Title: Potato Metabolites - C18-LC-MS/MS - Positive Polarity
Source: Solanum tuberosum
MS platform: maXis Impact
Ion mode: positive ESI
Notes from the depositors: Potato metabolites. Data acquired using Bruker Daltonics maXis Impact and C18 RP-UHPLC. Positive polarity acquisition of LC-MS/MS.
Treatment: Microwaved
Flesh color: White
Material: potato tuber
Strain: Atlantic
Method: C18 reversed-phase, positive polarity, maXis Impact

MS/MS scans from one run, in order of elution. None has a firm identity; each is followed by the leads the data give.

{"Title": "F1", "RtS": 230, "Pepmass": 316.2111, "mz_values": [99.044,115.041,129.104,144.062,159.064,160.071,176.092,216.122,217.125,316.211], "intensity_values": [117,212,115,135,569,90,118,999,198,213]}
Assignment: [M+H]+ of C16H29NO5; best candidate, uncertain: COC(=O)CCC(=O)OCCN1C(C)(C)CC(O)CC1(C)C. Estimated probability 0.58.
Chance of each structure for C16H29NO5 [M+H]+: COC(=O)CCC(=O)OCCN1C(C)(C)CC(O)CC1(C)C, p=0.58 | C=C(CC(=O)OC)OOCCN1C(C)(C)CC(O)CC1(C)C, p=0.14 | none of these, p=0.28
Peak assignments: 99.044 = C5H7O2+ | 115.041 = C8H5N+• | 159.064 = C7H11O4+ | 176.092 = C7H14NO4+ | 216.122 = C10H18NO4+ | 316.211 = precursor

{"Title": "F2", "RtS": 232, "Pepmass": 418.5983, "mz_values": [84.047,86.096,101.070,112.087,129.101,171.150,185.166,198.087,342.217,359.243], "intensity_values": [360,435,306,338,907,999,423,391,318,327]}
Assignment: Fragments with one fitting formula: 101.070 C4H9N2O+, 86.096 C5H12N+. Often a marker: 86.096 (leucine or isoleucine immonium); isomers are possible.

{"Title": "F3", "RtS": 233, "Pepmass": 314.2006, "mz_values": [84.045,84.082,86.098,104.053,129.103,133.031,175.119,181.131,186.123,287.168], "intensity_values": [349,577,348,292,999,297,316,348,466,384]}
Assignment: Fragments with one fitting formula: 84.045 C4H6NO+. Often a marker: 84.045 (glutamate or glutamine fragment); isomers are possible.

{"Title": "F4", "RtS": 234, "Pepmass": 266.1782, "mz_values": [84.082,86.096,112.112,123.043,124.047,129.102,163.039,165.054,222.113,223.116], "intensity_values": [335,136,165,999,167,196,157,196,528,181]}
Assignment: Fragments with one fitting formula: 86.096 C5H12N+.

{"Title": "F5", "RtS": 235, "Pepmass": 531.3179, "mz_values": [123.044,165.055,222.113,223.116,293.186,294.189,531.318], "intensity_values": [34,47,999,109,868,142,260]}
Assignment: [M+H]+ of C28H42N4O6, probably Kukoamine A, O=C(CCc1ccc(O)c(O)c1)NCCCNCCCCNCCCNC(=O)CCc1ccc(O)c(O)c1. Estimated probability 0.80.
Chance of each structure for C28H42N4O6 [M+H]+: Kukoamine A, O=C(CCc1ccc(O)c(O)c1)NCCCNCCCCNCCCNC(=O)CCc1ccc(O)c(O)c1, p=0.80 | Kukoamine B, NCCCN(CCCCNCCCNC(=O)CCc1ccc(O)c(O)c1)C(=O)CCc1ccc(O)c(O)c1, p=0.14 | none of these, p=0.06
Peak assignments: 165.055 = C9H9O3+ (piece *C(=O)CCc1ccc(O)c(O)c1) | 222.113 = C12H16NO3+ (piece *CCCNC(=O)CCc1ccc(O)c(O)c1) | 293.186 = C16H25N2O3+ (piece *CCCCNCCCNC(=O)CCc1ccc(O)c(O)c1) | 531.318 = precursor

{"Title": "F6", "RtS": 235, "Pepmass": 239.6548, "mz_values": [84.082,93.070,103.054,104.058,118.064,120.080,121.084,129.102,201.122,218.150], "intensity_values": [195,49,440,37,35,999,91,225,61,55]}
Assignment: No confident match or formula.

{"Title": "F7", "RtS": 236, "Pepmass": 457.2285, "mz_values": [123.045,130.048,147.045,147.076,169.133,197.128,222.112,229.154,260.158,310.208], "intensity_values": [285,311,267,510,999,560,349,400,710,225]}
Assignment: Best ion formula, uncertain: C20H33N4O8+. The call may need more than this one scan. Estimated probability 0.57.
Peak assignments: 123.045 = C7H7O2+ | 147.045 = C9H7O2+ | 147.076 = C5H11N2O3+ | 169.133 = C9H17N2O+ | 197.128 = C10H17N2O2+ | 222.112 = C12H16NO3+ | 229.154 = C11H21N2O3+

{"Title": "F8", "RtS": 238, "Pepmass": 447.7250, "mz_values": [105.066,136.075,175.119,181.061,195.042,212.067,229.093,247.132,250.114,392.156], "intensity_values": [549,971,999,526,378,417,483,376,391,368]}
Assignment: Unknown.

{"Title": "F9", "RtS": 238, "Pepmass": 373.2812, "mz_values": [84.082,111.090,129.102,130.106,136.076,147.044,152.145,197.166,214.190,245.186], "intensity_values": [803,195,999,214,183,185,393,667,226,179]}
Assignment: Ion formula C18H37N4O4+; adduct and structure open. A better scan would help confirm this.

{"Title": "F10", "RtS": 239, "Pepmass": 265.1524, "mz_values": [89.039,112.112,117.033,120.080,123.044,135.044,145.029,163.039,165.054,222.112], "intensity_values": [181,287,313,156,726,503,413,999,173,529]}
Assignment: C14H21N2O3+; most likely C14H20N2O3 as [M+H]+. No structure assigned. Estimated probability 0.79.
Chance of each structure for C14H20N2O3 [M+H]+: N-(5-aminopentyl)-3-(3,4-dihydroxyphenyl)prop-2-enamide, NCCCCCNC(=O)C=Cc1ccc(O)c(O)c1 (in silico), p=0.15 | none of these, p=0.85
Peak assignments: 89.039 = C7H5+ | 112.112 = C7H14N+ | 117.033 = C8H5O+ | 123.044 = C7H7O2+ | 135.044 = C8H7O2+ | 145.029 = C9H5O2+ | 163.039 = C9H7O3+ | 165.054 = C9H9O3+ | 222.112 = C12H16NO3+ (C2H5N lost)

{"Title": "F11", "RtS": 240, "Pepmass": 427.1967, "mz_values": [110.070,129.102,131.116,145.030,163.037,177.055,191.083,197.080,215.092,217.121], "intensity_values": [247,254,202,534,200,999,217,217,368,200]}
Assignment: Unknown.

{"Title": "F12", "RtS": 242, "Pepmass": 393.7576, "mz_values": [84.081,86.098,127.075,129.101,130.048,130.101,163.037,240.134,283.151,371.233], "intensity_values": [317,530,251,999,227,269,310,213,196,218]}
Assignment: Fragments with one fitting formula: 84.081 C5H10N+. Often a marker: 84.081 (lysine or pipecolate immonium); isomers are possible.

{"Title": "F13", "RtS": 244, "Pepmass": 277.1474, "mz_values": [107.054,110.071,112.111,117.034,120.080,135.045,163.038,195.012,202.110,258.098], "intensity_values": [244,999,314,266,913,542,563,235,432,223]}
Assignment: Fragments with one fitting formula: 112.111 C7H14N+.

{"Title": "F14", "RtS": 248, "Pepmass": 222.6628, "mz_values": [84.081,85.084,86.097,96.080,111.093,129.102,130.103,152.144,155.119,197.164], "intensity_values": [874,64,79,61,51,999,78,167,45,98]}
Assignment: No annotation.

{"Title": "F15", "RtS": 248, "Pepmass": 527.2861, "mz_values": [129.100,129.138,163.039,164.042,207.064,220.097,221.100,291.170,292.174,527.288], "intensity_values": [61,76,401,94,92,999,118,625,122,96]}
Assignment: [M+H]+ of C28H38N4O6; best candidate, uncertain: O=C(C=Cc1ccc(O)c(O)c1)NCCCNCCCCNCCCNC(=O)C=Cc1ccc(O)c(O)c1. Estimated probability 0.61.
Chance of each structure for C28H38N4O6 [M+H]+: O=C(C=Cc1ccc(O)c(O)c1)NCCCNCCCCNCCCNC(=O)C=Cc1ccc(O)c(O)c1, p=0.61 | NCCCNCCCCN(CCCNC(=O)C=Cc1ccc(O)c(O)c1)C(=O)C=Cc1ccc(O)c(O)c1, p=0.04 | NCCCN(CCCCN(CCCN)C(=O)C=Cc1ccc(O)c(O)c1)C(=O)C=Cc1ccc(O)c(O)c1, p=0.04 | none of these, p=0.31
Peak assignments: 129.138 = C7H17N2+ | 163.039 = C9H7O3+ | 207.064 = C11H11O4+ | 220.097 = C12H14NO3+ | 291.170 = C16H23N2O3+ | 527.288 = precursor

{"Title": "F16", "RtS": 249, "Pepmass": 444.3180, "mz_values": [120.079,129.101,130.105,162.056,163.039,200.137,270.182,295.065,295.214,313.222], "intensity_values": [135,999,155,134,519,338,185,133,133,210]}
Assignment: C21H42N5O5+; most likely C21H41N5O5 as [M+H]+. No structure assigned. Class: Polypeptides. A better scan would help confirm this. Estimated probability 0.91.
Peak assignments: 163.039 = C9H7O3+ | 270.182 = C13H24N3O3+ | 313.222 = C15H29N4O3+

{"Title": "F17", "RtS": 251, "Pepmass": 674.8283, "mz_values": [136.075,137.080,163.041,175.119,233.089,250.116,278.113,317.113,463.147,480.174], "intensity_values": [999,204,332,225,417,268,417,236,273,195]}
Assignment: Unassigned.

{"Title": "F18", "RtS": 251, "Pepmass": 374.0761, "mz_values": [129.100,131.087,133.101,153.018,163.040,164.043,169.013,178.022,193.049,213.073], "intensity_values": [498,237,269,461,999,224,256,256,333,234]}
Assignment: Fragments with one fitting formula: 133.101 C10H13+, 131.087 C10H11+.

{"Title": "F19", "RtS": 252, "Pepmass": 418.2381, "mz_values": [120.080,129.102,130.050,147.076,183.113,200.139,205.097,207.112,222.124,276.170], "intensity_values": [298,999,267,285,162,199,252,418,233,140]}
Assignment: Fragments with one fitting formula: 147.076 C5H11N2O3+, 130.050 C5H8NO3+.

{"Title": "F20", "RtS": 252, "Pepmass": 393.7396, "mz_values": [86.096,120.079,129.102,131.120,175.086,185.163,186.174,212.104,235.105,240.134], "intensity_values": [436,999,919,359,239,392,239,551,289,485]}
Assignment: Fragments with one fitting formula: 86.096 C5H12N+. Often a marker: 86.096 (leucine or isoleucine immonium); isomers are possible.

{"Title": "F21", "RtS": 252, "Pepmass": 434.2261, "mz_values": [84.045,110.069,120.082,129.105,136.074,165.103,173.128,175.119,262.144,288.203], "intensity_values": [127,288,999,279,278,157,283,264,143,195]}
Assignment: Fragments with one fitting formula: 84.045 C4H6NO+.

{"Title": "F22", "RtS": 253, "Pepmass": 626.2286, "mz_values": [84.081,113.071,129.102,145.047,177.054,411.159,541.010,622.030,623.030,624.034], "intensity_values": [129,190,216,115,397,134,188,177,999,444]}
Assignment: Ion formula C25H40NO17+; adduct and structure open. A better scan would help confirm this. Some main peaks are unassigned, so the spectrum may be mixed.

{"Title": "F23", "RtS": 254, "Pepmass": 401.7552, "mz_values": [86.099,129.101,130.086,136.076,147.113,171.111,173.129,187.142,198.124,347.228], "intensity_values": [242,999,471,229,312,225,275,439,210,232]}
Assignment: Unassigned.

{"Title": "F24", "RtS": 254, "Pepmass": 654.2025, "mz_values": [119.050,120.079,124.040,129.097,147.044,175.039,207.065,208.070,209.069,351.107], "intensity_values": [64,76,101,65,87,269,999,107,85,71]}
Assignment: Best ion formula, uncertain: C29H36NO16+. Estimated probability 0.80.
Peak assignments: 119.050 = C8H7O+ | 147.044 = C9H7O2+ | 175.039 = C10H7O3+ | 207.065 = C11H11O4+ | 351.107 = C17H19O8+

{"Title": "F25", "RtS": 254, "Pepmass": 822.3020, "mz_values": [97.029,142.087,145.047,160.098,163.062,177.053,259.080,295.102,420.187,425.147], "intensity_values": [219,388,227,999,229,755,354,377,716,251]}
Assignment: Fragments with one fitting formula: 142.087 C7H12NO2+.

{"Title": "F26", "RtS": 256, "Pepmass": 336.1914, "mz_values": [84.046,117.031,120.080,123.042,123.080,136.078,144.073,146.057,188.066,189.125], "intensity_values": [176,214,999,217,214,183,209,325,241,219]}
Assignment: No confident match or formula.

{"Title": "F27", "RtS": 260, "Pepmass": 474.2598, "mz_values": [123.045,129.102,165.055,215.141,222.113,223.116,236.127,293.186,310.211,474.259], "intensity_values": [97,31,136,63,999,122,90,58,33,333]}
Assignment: [M+H]+ of C25H35N3O6, probably Di-dihydrocaffeoyl spermidine, O=C(CCc1ccc(O)c(O)c1)NCCCCNCCCNC(=O)CCc1ccc(O)c(O)c1. Estimated probability 0.78.
Chance of each structure for C25H35N3O6 [M+H]+: Di-dihydrocaffeoyl spermidine, O=C(CCc1ccc(O)c(O)c1)NCCCCNCCCNC(=O)CCc1ccc(O)c(O)c1, p=0.78 | NCCCCN(CCCNC(=O)CCc1ccc(O)c(O)c1)C(=O)CCc1ccc(O)c(O)c1, p=0.06 | NCCCNCCCCN(C(=O)CCc1ccc(O)c(O)c1)C(=O)CCc1ccc(O)c(O)c1, p=0.03 | NCCCN(CCCCNC(=O)CCc1ccc(O)c(O)c1)C(=O)CCc1ccc(O)c(O)c1, p=0.03 | none of these, p=0.10
Peak assignments: 165.055 = C9H9O3+ (piece *C(=O)CCc1ccc(O)c(O)c1) | 222.113 = C12H16NO3+ (piece *CCCNC(=O)CCc1ccc(O)c(O)c1) | 236.127 = C13H18NO3+ (piece *CCCCNC(=O)CCc1ccc(O)c(O)c1) | 293.186 = C16H25N2O3+ | 474.259 = precursor

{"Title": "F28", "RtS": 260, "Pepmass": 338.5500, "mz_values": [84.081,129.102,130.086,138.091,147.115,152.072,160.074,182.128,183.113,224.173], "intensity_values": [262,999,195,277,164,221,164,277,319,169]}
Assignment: Fragments with one fitting formula: 84.081 C5H10N+. Often a marker: 84.081 (lysine or pipecolate immonium); isomers are possible.

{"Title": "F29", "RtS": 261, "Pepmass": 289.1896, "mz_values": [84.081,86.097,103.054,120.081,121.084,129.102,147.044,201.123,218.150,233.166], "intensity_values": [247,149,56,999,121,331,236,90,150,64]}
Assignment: Fragments with one fitting formula: 103.054 C8H7+, 86.097 C5H12N+, 84.081 C5H10N+. Often a marker: 84.081 (lysine or pipecolate immonium); isomers are possible.

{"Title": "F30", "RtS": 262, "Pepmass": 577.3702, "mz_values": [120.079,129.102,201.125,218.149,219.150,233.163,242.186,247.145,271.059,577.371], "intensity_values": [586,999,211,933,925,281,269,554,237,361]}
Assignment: [M+H]+ of C29H48N6O6; a weak lead is CC(C)CC(NC(=O)C(N)CCCCN)C(=O)NC(C(=O)NC(Cc1ccccc1)C(=O)NC(C)C(=O)O)C(C)C or something close to it. Estimated probability 0.51.
Peak assignments: 201.125 = C12H15N3+• | 218.149 = C9H20N3O3+ | 219.150 = C13H19N2O+ | 242.186 = C12H24N3O2+ | 247.145 = C14H19N2O2+ | 577.371 = precursor

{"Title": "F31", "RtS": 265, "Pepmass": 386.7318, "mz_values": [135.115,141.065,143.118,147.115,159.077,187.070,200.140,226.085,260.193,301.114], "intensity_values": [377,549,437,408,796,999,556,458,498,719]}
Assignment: Unassigned.

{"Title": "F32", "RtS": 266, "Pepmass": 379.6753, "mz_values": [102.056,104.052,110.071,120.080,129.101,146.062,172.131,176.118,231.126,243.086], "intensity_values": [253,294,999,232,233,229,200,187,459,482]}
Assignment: Fragments with one fitting formula: 102.056 C4H8NO2+.

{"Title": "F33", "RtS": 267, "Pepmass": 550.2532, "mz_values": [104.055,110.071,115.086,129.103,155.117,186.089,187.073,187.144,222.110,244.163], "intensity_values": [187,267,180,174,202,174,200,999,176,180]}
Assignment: C22H40N5O9S+; most likely C22H39N5O9S as [M+H]+. No structure assigned. A better scan would help confirm this. Estimated probability 0.92.
Peak assignments: 110.071 = C5H8N3+ | 115.086 = C5H11N2O+ | 155.117 = C8H15N2O+ | 187.073 = C7H11N2O4+ | 187.144 = C9H19N2O2+

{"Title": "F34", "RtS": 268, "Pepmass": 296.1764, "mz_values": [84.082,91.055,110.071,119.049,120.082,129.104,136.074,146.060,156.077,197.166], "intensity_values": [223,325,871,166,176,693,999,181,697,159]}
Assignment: Fragments with one fitting formula: 91.055 C7H7+, 84.082 C5H10N+. Often a marker: 91.055 (benzyl or tropylium), 84.082 (lysine or pipecolate immonium); isomers are possible.
